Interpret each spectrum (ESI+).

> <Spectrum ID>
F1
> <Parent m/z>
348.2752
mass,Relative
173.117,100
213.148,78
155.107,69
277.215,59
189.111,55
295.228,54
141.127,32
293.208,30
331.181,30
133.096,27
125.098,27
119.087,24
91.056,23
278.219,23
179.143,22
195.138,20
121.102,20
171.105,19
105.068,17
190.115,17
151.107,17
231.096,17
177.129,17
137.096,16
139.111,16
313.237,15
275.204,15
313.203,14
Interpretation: Ion C18H38NO5+, likely [M+NH4]+ of C18H34O5; structure open. Retention 4.3 min.

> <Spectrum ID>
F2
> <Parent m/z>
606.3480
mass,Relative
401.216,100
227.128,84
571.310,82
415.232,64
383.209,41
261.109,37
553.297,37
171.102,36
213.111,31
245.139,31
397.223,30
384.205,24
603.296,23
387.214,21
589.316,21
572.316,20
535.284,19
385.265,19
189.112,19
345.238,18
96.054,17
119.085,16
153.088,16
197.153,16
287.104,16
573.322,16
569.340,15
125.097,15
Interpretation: Ion formula probably C29H52NO12+. A better scan would help confirm this. Retention 5.2 min.

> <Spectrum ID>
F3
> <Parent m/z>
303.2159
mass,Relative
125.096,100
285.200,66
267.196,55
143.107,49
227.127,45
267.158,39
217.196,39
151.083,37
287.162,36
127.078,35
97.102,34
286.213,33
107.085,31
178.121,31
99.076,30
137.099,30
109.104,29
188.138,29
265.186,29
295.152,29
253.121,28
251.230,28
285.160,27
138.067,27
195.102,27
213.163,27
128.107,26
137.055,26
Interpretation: Mass differences fit 2 H2O to 267.196. Retention 4.6 min.

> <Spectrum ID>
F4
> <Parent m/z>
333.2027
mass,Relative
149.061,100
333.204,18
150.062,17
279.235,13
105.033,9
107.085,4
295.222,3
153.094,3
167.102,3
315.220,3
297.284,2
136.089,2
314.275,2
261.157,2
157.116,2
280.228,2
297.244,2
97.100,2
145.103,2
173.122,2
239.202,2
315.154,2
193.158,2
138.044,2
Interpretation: Ion formula probably C18H30NaO4+. This ion alone may not settle the call. Estimated probability 0.56. Retention 5.0 min.
Annotated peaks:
  105.033 = C7H5O+
  149.061 = C9H9O2+
  333.204 = C18H30NaO4+ precursor

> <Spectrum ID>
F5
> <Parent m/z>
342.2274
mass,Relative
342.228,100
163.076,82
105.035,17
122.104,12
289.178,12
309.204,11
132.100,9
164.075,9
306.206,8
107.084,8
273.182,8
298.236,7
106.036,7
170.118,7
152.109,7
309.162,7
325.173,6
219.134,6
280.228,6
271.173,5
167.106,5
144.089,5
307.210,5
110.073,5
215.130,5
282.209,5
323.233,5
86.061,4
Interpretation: Ion formula probably C18H32NO5+. Estimated probability 0.60. Retention 4.6 min.
Annotated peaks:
  163.076 = C10H11O2+
  167.106 = C10H15O2+
  170.118 = C9H16NO2+
  280.228 = C17H30NO2+ (CH2O3 lost)
  289.178 = C18H25O3+ (2 H2O + NH3 lost)
  298.236 = C17H32NO3+ (CO2 lost)
  306.206 = C18H28NO3+ (2 H2O lost)
  342.228 = C18H32NO5+ precursor

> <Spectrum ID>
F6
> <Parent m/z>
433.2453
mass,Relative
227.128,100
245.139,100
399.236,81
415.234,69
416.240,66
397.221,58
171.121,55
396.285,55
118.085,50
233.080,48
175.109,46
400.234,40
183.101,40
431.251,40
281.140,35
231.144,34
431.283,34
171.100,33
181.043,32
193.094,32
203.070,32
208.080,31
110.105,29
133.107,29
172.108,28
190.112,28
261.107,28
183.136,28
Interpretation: Ion formula probably C21H37O9+. A better scan would help confirm this. Retention 4.6 min.

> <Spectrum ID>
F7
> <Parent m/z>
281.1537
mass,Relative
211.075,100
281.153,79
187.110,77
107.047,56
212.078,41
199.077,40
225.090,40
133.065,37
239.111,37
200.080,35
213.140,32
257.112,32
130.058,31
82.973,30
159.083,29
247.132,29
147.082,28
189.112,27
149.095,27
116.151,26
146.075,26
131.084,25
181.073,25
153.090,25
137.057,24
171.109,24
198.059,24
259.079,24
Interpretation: Ion C19H21O2+, likely [M+H]+ of C19H20O2; structure open. Much of the strong signal is not assigned to this ion. Retention 4.6 min.

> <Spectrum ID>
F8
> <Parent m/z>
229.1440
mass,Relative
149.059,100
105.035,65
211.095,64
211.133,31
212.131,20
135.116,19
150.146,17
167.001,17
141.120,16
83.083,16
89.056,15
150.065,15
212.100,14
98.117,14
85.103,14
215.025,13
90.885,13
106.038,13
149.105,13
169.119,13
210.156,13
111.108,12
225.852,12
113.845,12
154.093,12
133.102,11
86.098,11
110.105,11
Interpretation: Mass differences fit H2O to 211.133. Low-mass fragments fit 135.116 C10H15+. Retention 4.6 min.

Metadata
Organism or sample type: Homo sapiens
Instrument: maXis
Study design: Skin and surface swab metabolomics of surfers sampled, covering body sites and the surfboard. The design compares body site and surfboard across volunteers.
Preparation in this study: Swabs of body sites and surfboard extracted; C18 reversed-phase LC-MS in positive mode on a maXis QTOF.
Material: surfboard surface swab
Method: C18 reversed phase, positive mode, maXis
Dataset: Surferbiome Ireland
